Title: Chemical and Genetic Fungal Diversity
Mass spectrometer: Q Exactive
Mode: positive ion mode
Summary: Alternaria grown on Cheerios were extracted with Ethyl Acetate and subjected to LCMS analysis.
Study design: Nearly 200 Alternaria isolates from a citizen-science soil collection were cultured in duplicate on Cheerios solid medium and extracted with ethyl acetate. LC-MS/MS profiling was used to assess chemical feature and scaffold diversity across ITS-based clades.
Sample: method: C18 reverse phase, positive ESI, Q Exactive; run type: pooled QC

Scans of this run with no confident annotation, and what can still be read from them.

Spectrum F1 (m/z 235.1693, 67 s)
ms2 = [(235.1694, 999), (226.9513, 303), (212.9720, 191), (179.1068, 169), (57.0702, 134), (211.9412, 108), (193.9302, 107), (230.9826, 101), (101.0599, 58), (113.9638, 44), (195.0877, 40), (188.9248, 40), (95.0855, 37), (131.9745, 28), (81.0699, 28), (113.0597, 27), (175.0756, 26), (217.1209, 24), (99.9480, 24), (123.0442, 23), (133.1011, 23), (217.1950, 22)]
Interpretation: C15H23O2+; most likely C15H22O2 as [M+H]+. No structure assigned.

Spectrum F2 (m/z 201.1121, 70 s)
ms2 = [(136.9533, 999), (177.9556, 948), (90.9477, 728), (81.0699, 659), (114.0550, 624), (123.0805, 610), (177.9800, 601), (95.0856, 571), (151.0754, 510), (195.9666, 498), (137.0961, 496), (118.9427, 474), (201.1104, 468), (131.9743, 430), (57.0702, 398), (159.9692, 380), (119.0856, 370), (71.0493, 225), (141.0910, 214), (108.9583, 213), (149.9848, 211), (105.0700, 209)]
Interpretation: C10H17O4+; most likely C10H16O4 as [M+H]+. No structure assigned.

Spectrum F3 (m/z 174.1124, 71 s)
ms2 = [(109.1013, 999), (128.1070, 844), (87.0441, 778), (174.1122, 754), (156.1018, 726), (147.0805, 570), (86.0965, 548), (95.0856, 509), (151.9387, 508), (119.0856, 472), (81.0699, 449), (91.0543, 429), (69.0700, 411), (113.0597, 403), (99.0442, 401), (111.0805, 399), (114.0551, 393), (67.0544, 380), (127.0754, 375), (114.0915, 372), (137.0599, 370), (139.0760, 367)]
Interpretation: The ion is C8H16NO3+.
Peaks:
- 67.0544 C5H7+ (C3H9NO3 lost)
- 69.0700 C5H9+ (C3H7NO3 lost)
- 81.0699 C6H9+ (C2H7NO3 lost)
- 86.0965 C5H12N+ (C3H4O3 lost)
- 87.0441 C4H7O2+ (C4H9NO lost)
- 91.0543 C7H7+ (CH9NO3 lost)
- 95.0856 C7H11+ (CH5NO3 lost)
- 99.0442 C5H7O2+ (C3H9NO lost)
- 111.0805 C7H11O+ (CH5NO2 lost)
- 113.0597 C6H9O2+ (C2H7NO lost)
- 114.0551 C5H8NO2+ (C3H8O lost)
- 114.0915 C6H12NO+ (C2H4O2 lost)
- 127.0754 C7H11O2+ (CH5NO lost)
- 128.1070 C7H14NO+ (CH2O2 lost)
- 139.0760 C8H11O2+ (H2O + NH3 lost)
- 156.1018 C8H14NO2+ (H2O lost)
- 174.1122 C8H16NO3+ precursor

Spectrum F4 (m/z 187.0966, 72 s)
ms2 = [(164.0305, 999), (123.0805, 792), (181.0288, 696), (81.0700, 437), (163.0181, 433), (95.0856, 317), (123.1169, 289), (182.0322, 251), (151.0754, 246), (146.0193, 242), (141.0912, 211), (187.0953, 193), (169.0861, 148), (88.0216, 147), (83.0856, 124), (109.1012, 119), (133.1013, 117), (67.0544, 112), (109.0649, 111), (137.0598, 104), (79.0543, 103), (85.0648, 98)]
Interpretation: Best ion formula, uncertain: C9H15O4+.

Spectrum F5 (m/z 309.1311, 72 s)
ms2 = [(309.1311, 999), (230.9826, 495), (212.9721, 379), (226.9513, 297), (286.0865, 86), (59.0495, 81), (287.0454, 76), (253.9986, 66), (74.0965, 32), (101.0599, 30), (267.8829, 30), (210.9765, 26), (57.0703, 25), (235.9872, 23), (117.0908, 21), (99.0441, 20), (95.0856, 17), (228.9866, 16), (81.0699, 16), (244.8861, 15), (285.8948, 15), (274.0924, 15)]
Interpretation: Best ion formula, uncertain: C14H22NaO6+. This scan alone may not settle the call. Much of the strong signal is not assigned to this ion.

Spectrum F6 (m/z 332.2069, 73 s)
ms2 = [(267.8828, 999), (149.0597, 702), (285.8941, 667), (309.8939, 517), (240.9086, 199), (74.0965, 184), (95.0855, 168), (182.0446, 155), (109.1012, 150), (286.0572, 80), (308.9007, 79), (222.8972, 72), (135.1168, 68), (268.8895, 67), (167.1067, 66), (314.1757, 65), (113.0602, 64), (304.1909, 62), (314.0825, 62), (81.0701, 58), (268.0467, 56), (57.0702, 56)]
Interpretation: Best ion formula, uncertain: C16H30NO6+. This scan alone may not settle the call.

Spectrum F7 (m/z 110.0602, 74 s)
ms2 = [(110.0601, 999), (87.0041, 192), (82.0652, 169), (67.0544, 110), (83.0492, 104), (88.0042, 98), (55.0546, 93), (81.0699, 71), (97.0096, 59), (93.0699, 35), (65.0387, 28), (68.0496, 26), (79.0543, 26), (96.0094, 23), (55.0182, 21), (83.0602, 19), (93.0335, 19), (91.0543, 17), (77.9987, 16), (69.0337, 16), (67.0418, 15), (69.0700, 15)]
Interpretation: C6H8NO+; most likely C6H7NO as [M+H]+. No structure assigned. This scan alone may not settle the call.
Peaks:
- 55.0182 C3H3O+ (C3H5N lost)
- 55.0546 C4H7+ (C2HNO lost)
- 65.0387 C5H5+ (CH3NO lost)
- 67.0544 C5H7+ (HNCO lost)
- 68.0496 C4H6N+ (C2H2O lost)
- 69.0337 C4H5O+ (C2H3N lost)
- 82.0652 C5H8N+ (CO lost)
- 83.0492 C5H7O+ (HCN lost)
- 93.0335 C6H5O+ (NH3 lost)
- 110.0601 C6H8NO+ precursor
Ranked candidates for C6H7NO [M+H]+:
- 0.05 2-aminophenol, Nc1ccccc1O
- 0.04 2-methyl-4-oxopent-2-enenitrile, CC(=O)C=C(C)C#N
- 0.03 3-oxocyclopentanecarbonitrile, N#CC1CCC(=O)C1
- 0.88 none of these

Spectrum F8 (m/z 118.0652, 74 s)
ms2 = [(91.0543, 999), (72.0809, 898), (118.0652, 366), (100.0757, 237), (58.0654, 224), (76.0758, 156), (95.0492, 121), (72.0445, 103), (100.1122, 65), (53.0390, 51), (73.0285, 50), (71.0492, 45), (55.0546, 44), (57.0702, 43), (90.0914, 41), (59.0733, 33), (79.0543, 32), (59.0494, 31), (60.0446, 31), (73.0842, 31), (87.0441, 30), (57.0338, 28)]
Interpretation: Best ion formula, uncertain: C8H8N+.

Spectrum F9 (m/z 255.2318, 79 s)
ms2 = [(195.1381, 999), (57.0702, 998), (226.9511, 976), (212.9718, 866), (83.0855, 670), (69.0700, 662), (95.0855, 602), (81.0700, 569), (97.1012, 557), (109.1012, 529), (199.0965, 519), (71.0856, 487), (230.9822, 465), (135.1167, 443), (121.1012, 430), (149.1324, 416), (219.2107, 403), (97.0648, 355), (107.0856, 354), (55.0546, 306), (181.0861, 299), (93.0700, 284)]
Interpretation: The ion is C16H31O2+. Class: Fatty Acyls.
Peaks:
- 55.0546 C4H7+
- 57.0702 C4H9+ (C12H22O2 lost)
- 69.0700 C5H9+ (C11H22O2 lost)
- 71.0856 C5H11+ (C11H20O2 lost)
- 81.0700 C6H9+ (C10H22O2 lost)
- 83.0855 C6H11+ (C10H20O2 lost)
- 93.0700 C7H9+ (C9H22O2 lost)
- 95.0855 C7H11+ (C9H20O2 lost)
- 97.0648 C6H9O+ (C10H22O lost)
- 97.1012 C7H13+ (C9H18O2 lost)
- 107.0856 C8H11+ (C8H20O2 lost)
- 109.1012 C8H13+ (C8H18O2 lost)
- 135.1167 C10H15+ (C6H16O2 lost)
- 219.2107 C16H27+ (2 H2O lost)

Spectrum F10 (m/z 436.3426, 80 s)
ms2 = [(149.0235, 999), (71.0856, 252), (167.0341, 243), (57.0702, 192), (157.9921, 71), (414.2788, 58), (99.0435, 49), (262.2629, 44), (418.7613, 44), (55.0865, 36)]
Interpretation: C26H46NO4+; most likely C26H42O4 as [M+NH4]+. No structure assigned.
Peaks:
- 57.0702 C4H9+
- 71.0856 C5H11+
- 99.0435 C5H7O2+
- 149.0235 C8H5O3+
- 167.0341 C8H7O4+
Ranked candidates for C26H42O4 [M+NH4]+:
- 0.11 Dinonyl phthalate, CCCCCCCCCOC(=O)c1ccccc1C(=O)OCCCCCCCCC
- 0.05 Octyl decyl phthalate, CCCCCCCCCCOC(=O)c1ccccc1C(=O)OCCCCCCCC
- 0.04 1-O-heptyl 2-O-undecyl benzene-1,2-dicarboxylate, CCCCCCCCCCCOC(=O)c1ccccc1C(=O)OCCCCCCC
- 0.03 bis(2-ethylheptyl) benzene-1,2-dicarboxylate, CCCCCC(CC)COC(=O)c1ccccc1C(=O)OCC(CC)CCCCC
- 0.77 none of these

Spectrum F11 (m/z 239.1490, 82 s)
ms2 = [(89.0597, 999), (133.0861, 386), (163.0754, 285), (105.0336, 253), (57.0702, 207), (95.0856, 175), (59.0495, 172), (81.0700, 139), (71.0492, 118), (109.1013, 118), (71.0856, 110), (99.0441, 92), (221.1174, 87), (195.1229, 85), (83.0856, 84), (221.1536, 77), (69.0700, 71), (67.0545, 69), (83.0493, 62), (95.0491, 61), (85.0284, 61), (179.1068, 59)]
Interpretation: Best ion formula, uncertain: C10H23O6+. The call may need more than this one scan.
Peaks:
- 57.0702 C4H9+ (C6H14O6 lost)
- 59.0495 C3H7O+ (C7H16O5 lost)
- 67.0545 C5H7+ (C5H16O6 lost)
- 69.0700 C5H9+ (C5H14O6 lost)
- 71.0492 C4H7O+ (C6H16O5 lost)
- 71.0856 C5H11+ (C5H12O6 lost)
- 81.0700 C6H9+ (C4H14O6 lost)
- 83.0493 C5H7O+ (C5H16O5 lost)
- 83.0856 C6H11+ (C4H12O6 lost)
- 85.0284 C4H5O2+ (C6H18O4 lost)
- 89.0597 C4H9O2+ (C6H14O4 lost)
- 95.0491 C6H7O+ (C4H16O5 lost)
- 95.0856 C7H11+ (C3H12O6 lost)
- 99.0441 C5H7O2+ (C5H16O4 lost)
- 105.0336 C7H5O+ (C3H18O5 lost)
- 109.1013 C8H13+ (C2H10O6 lost)
- 133.0861 C6H13O3+ (C4H10O3 lost)
- 195.1229 C8H19O5+ (C2H4O lost)
Ranked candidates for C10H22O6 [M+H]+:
- 0.25 pentaethylene glycol, OCCOCCOCCOCCOCCO
- 0.75 none of these

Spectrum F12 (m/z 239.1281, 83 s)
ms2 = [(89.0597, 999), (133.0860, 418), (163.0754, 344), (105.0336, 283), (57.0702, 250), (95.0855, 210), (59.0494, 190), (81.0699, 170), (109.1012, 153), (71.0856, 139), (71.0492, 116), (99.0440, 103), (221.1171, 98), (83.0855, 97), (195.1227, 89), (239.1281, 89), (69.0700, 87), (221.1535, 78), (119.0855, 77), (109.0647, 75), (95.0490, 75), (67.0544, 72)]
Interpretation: C13H19O4+; most likely C13H18O4 as [M+H]+. No structure assigned. This scan alone may not settle the call.
Peaks:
- 57.0702 C4H9+ (C9H10O4 lost)
- 59.0494 C3H7O+ (C10H12O3 lost)
- 67.0544 C5H7+ (C8H12O4 lost)
- 69.0700 C5H9+ (C8H10O4 lost)
- 71.0492 C4H7O+ (C9H12O3 lost)
- 71.0856 C5H11+ (C8H8O4 lost)
- 81.0699 C6H9+ (C7H10O4 lost)
- 83.0855 C6H11+ (C7H8O4 lost)
- 89.0597 C4H9O2+ (C9H10O2 lost)
- 95.0490 C6H7O+ (C7H12O3 lost)
- 95.0855 C7H11+ (C6H8O4 lost)
- 99.0440 C5H7O2+ (C8H12O2 lost)
- 105.0336 C7H5O+ (C6H14O3 lost)
- 109.0647 C7H9O+ (C6H10O3 lost)
- 109.1012 C8H13+ (C5H6O4 lost)
- 119.0855 C9H11+ (C4H8O4 lost)
- 133.0860 C6H13O3+ (C7H6O lost)
- 163.0754 C10H11O2+ (C3H8O2 lost)
- 221.1171 C13H17O3+ (H2O lost)
- 239.1281 C13H19O4+ precursor

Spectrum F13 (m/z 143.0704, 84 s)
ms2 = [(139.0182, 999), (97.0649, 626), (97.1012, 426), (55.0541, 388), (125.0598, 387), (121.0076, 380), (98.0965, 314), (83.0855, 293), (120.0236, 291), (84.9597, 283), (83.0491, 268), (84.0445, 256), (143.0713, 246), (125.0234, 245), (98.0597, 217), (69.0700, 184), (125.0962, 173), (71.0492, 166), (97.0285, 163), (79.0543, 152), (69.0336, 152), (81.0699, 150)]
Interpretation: The ion is C7H11O3+.

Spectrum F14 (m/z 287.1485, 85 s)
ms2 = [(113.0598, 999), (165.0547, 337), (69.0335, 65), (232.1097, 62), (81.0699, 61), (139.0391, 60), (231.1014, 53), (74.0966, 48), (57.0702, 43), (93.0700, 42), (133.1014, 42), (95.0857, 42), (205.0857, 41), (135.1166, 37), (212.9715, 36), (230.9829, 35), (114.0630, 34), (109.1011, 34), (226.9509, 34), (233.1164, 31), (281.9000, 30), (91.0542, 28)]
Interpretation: Tentatively C=C(C)C(=O)OCCOCCOCCOC(=O)C(=C)C (C14H22O6, [M+H]+). Class: Carboxylic acids and derivatives.
Peaks:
- 57.0702 C4H9+
- 69.0335 C4H5O+
- 81.0699 C6H9+
- 93.0700 C7H9+ (C7H14O6 lost)
- 95.0857 C7H11+ (C7H12O6 lost)
- 113.0598 C6H9O2+ (C8H14O4 lost)
- 133.1014 C10H13+ (C4H10O6 lost)
- 139.0391 C7H7O3+ (C7H16O3 lost)
- 205.0857 C12H13O3+ (C2H10O3 lost)
Ranked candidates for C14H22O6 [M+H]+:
- 0.65 C=C(C)C(=O)OCCOCCOCCOC(=O)C(=C)C
- 0.35 none of these

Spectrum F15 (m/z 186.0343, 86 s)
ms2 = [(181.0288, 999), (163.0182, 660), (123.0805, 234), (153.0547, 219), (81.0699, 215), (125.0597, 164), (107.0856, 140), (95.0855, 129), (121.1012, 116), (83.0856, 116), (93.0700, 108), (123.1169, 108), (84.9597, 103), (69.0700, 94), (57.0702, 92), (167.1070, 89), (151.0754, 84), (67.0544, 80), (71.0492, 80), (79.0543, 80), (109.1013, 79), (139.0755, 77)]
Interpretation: Low-mass fragments fit 153.0547 C8H9O3+, 125.0597 C7H9O2+, 71.0492 C4H7O+, 67.0544 C5H7+.
